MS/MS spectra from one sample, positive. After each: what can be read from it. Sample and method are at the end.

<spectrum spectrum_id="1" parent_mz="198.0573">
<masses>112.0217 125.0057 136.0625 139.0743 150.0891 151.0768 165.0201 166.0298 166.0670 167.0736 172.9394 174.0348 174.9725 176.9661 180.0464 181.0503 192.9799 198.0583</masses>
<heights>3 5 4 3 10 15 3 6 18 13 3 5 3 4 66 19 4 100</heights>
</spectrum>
Tentative composition C9H12NO2S+. Confidence 0.50. Eluted at 165 s.
Annotated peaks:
  112.0217 C5H6NS+ (loss of C4H6O2)
  125.0057 C6H5OS+ (loss of C3H7NO)
  139.0743 C8H11O2+ (loss of CHNS)
  150.0891 C9H12NO+ (loss of OS)
  166.0298 C8H8NOS+ (loss of CH4O)
  180.0464 C9H10NOS+ (loss of H2O)
  198.0583 C9H12NO2S+ (precursor)

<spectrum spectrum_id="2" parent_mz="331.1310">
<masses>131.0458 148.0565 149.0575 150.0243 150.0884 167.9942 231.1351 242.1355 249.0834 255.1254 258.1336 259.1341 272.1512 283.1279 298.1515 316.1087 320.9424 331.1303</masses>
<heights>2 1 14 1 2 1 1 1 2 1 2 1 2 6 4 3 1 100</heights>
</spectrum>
Ranked ion formulas (unconfirmed): C14H23N2O5S+, score 0.09. Losses from the precursor: CH4S to 283.1279. Eluted at 165 s.

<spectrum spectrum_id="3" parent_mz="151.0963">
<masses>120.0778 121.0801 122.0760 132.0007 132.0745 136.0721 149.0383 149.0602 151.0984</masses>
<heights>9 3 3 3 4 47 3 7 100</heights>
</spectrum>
Ranked ion formulas (unconfirmed): C6H15O4+, score 0.13. Eluted at 166 s.

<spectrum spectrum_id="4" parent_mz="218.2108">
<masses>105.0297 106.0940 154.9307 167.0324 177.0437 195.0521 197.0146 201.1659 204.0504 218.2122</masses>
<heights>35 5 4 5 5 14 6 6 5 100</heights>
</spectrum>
Tentative composition C12H28NO2+. A better scan would help confirm this. Eluted at 172 s.

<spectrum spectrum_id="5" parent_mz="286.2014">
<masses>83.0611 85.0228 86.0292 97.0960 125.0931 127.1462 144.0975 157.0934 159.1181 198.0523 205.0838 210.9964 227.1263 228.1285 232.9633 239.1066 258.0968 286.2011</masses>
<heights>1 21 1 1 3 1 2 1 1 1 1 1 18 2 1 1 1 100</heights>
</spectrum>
The ion is C15H28NO4+. A better scan would help confirm this. Eluted at 173 s.

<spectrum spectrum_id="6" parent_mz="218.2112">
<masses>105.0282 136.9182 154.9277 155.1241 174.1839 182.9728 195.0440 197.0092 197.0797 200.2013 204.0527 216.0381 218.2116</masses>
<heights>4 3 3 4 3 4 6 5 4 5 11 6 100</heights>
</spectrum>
Tentative composition C12H28NO2+. A better scan would help confirm this. Eluted at 173 s.

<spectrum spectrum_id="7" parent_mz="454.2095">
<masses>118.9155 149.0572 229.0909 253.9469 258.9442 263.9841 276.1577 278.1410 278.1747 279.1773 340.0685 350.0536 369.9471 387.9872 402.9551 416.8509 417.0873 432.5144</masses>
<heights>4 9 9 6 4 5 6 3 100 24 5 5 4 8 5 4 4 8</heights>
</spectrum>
Likely formula C22H31NO9 ([M+H]+, ion C22H32NO9+). A better scan would help confirm this. Confidence 0.89. Eluted at 178 s.
Candidates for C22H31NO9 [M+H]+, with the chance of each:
  O=C(O)C1OC(Oc2cc(CCCCC(=O)N3CCCCC3)ccc2O)C(O)C(O)C1O (in silico) 7%
  O=C(O)C1OC(Oc2ccc(CCCCC(=O)N3CCCCC3)cc2O)C(O)C(O)C1O (in silico) 7%
  none of these 86%
Annotated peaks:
  229.0909 C7H17O8+
  276.1577 C16H22NO3+
  278.1747 C16H24NO3+

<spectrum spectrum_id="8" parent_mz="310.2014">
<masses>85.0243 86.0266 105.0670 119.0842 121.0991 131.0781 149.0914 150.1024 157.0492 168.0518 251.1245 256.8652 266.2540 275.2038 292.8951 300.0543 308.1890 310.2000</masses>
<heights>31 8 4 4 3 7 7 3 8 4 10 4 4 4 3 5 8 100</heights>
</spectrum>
Tentative composition C17H28NO4+. Eluted at 182 s.

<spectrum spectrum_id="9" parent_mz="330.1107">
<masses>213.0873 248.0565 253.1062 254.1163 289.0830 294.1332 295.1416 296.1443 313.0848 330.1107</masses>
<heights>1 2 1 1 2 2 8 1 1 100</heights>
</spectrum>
Tentative composition C16H17ClN5O+. Confidence 0.63. Eluted at 183 s.
Annotated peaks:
  248.0565 C12H11ClN3O+ (loss of C4H6N2)
  253.1062 C14H13N4O+ (loss of C2H4ClN)
  289.0830 C14H14ClN4O+ (loss of C2H3N)
  294.1332 C16H16N5O+ (loss of HCl)
  313.0848 C16H14ClN4O+ (loss of NH3)
  330.1107 C16H17ClN5O+ (precursor)

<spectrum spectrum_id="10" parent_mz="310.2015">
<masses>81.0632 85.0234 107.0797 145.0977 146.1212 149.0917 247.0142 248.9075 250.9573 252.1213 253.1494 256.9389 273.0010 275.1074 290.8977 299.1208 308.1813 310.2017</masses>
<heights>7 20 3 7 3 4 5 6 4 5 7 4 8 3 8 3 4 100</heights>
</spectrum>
The ion is C17H28NO4+. A better scan would help confirm this. Eluted at 183 s.

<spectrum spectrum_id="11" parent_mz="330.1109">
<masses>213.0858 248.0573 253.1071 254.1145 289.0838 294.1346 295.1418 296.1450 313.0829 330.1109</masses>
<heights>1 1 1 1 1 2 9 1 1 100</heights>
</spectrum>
Tentative composition C16H17ClN5O+. Confidence 0.63. Eluted at 183 s.
Annotated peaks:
  248.0573 C12H11ClN3O+ (loss of C4H6N2)
  253.1071 C14H13N4O+ (loss of C2H4ClN)
  289.0838 C14H14ClN4O+ (loss of C2H3N)
  294.1346 C16H16N5O+ (loss of HCl)
  313.0829 C16H14ClN4O+ (loss of NH3)
  330.1109 C16H17ClN5O+ (precursor)

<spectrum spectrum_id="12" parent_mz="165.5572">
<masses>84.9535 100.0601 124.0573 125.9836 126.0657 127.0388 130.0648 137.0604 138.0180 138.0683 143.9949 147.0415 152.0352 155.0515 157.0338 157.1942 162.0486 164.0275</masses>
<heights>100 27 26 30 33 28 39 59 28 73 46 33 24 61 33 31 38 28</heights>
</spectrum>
Not annotated. Eluted at 184 s.

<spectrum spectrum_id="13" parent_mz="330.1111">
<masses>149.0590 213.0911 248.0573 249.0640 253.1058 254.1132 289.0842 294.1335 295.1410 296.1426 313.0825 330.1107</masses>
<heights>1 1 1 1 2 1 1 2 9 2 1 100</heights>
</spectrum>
Tentative composition C16H17ClN5O+. Confidence 0.63. Eluted at 184 s.
Annotated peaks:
  149.0590 C4H10ClN4+
  248.0573 C12H11ClN3O+ (loss of C4H6N2)
  253.1058 C14H13N4O+ (loss of C2H4ClN)
  289.0842 C14H14ClN4O+ (loss of C2H3N)
  294.1335 C16H16N5O+ (loss of HCl)
  313.0825 C16H14ClN4O+ (loss of NH3)
  330.1107 C16H17ClN5O+ (precursor)

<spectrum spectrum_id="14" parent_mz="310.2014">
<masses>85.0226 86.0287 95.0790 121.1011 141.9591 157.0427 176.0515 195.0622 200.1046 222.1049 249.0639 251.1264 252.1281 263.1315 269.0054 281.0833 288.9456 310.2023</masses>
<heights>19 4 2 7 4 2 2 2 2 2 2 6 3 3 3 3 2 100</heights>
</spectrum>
The ion is C17H28NO4+. A better scan would help confirm this. Eluted at 188 s.

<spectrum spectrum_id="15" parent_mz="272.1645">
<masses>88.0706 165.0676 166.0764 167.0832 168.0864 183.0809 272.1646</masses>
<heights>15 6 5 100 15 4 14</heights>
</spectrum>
The ion is C17H22NO2+. Class: Benzene and substituted derivatives. A better scan would help confirm this. Confidence 0.96. Eluted at 191 s.
Annotated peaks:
  167.0832 C13H11+
  183.0809 C13H11O+ (loss of C4H11NO)
  272.1646 C17H22NO2+ (precursor)

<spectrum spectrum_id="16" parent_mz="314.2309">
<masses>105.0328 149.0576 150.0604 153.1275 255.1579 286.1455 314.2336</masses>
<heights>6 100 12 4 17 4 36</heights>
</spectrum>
Tentative composition C17H32NO4+. Class: Fatty Acyls. A better scan would help confirm this. Confidence 0.89. Eluted at 201 s.
Annotated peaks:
  105.0328 C7H5O+
  149.0576 C9H9O2+
  255.1579 C14H23O4+ (loss of C3H9N)

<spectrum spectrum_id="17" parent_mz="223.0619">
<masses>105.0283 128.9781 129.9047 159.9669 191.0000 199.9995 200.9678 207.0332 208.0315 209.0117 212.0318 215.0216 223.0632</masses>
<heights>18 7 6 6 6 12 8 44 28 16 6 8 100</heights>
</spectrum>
Reads as siloxane background ion. A better scan would help confirm this. Confidence 0.93. Eluted at 216 s.

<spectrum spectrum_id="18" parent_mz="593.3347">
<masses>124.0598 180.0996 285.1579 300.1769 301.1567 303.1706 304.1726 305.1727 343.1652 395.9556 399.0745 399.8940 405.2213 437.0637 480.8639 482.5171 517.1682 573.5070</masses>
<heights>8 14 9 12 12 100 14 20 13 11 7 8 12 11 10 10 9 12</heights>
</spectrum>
Likely formula C33H44N4O6 ([M+H]+, ion C33H45N4O6+). Class: Tetrapyrroles and derivatives. Confidence 0.79. Eluted at 223 s.
Candidates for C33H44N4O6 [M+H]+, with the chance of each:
  Urobilinogen, CCC1=C(C)C(Cc2[nH]c(Cc3[nH]c(CC4NC(=O)C(C)=C4CC)c(C)c3CCC(=O)O)c(CCC(=O)O)c2C)NC1=O 47%
  CCC1=C(C)C(Cc2[nH]c(Cc3[nH]c(C=C4NC(=O)C(C)C4CC)c(C)c3CCC(=O)O)c(CCC(O)O)c2C)=NC1=O 4%
  CCC1=C(C)C(Cc2[nH]c(Cc3[nH]c(C=C4NC(=O)C(C)C4CC)c(C)c3CCC(=O)O)c(CCC(=O)O)c2C)NC1=O 3%
  none of these 46%
Annotated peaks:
  124.0598 C3H10NO4+
  285.1579 C17H21N2O2+
  300.1769 C15H26NO5+
  301.1567 C22H21O+

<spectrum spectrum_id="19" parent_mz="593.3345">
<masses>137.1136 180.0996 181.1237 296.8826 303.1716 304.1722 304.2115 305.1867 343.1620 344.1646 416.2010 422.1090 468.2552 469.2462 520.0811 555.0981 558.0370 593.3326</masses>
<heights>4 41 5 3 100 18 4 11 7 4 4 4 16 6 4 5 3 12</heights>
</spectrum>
Tentatively Urobilinogen, CCC1=C(C)C(Cc2[nH]c(Cc3[nH]c(CC4NC(=O)C(C)=C4CC)c(C)c3CCC(=O)O)c(CCC(=O)O)c2C)NC1=O (C33H44N4O6, [M+H]+). Class: Tetrapyrroles and derivatives. Confidence 0.68. Eluted at 226 s.
Candidates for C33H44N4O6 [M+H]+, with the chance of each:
  Urobilinogen, CCC1=C(C)C(Cc2[nH]c(Cc3[nH]c(CC4NC(=O)C(C)=C4CC)c(C)c3CCC(=O)O)c(CCC(=O)O)c2C)NC1=O 68%
  CCC1=C(C)C(Cc2[nH]c(Cc3[nH]c(CC4NC(=O)C(CC)=C4C)c(C)c3CCC(=O)O)c(CCC(=O)O)c2C)NC1=O 6%
  none of these 26%
Annotated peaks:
  468.2552 C31H34NO3+
  593.3326 C33H45N4O6+ (precursor)

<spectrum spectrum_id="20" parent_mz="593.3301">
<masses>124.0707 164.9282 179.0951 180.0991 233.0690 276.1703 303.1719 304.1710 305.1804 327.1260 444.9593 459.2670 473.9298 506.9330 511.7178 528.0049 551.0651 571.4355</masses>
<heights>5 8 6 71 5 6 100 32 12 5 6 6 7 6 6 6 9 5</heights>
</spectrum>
Likely formula C33H44N4O6 ([M+H]+, ion C33H45N4O6+). Class: Tetrapyrroles and derivatives. Confidence 0.89. Eluted at 227 s.
Candidates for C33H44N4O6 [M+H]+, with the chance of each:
  Urobilinogen, CCC1=C(C)C(Cc2[nH]c(Cc3[nH]c(CC4NC(=O)C(C)=C4CC)c(C)c3CCC(=O)O)c(CCC(=O)O)c2C)NC1=O 47%
  CCC1=C(C)C(Cc2[nH]c(Cc3[nH]c(CC4NC(=O)C(CC)=C4C)c(C)c3CCC(=O)O)c(CCC(=O)O)c2C)NC1=O 5%
  CCC1=C(C)C(Cc2[nH]c(Cc3[nH]c(C=C4NC(=O)C(C)C4CC)c(C)c3CCC(=O)O)c(CCC(=O)O)c2C)NC1=O 3%
  none of these 45%
Annotated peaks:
  233.0690 C15H9N2O+
  276.1703 C15H22N3O2+
  305.1804 C12H25N4O5+
  327.1260 C13H19N4O6+

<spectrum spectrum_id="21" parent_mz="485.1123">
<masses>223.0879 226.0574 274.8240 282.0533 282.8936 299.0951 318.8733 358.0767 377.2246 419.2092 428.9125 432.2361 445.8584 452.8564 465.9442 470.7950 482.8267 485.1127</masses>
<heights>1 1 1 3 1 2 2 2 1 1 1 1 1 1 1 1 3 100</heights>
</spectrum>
Tentative composition C23H21F3N2NaO3S+. This ion alone may not settle the call. Eluted at 305 s.

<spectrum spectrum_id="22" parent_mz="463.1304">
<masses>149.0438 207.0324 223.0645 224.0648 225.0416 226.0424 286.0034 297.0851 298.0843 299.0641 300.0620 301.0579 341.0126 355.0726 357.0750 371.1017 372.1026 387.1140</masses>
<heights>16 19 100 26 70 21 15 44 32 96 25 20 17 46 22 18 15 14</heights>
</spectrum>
Tentative composition C23H22F3N2O3S+. Confidence 0.71. Eluted at 305 s.

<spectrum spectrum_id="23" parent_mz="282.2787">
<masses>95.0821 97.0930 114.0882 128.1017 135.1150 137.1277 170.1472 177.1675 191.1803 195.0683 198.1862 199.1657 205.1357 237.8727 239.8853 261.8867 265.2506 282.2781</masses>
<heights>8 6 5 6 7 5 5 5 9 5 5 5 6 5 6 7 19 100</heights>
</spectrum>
Tentative composition C18H36NO+. Eluted at 313 s.

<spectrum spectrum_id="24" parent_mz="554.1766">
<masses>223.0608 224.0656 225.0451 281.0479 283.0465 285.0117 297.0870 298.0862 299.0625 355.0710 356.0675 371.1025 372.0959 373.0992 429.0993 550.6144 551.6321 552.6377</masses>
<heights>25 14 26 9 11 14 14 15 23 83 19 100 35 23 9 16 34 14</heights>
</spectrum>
Reads as siloxane background ion. A better scan would help confirm this. Confidence 0.92. Eluted at 326 s.

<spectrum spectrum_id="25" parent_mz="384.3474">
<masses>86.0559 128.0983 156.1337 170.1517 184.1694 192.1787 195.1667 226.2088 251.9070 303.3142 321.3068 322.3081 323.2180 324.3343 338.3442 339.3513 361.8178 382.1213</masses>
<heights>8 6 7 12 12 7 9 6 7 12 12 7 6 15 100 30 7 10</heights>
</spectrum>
The ion is C23H46NO3+. Eluted at 328 s.

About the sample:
Source: Homo sapiens
Mass spectrometer: maXis
Clinical group: healthy
Material: urine
Study: DrugMetabolism
Accession: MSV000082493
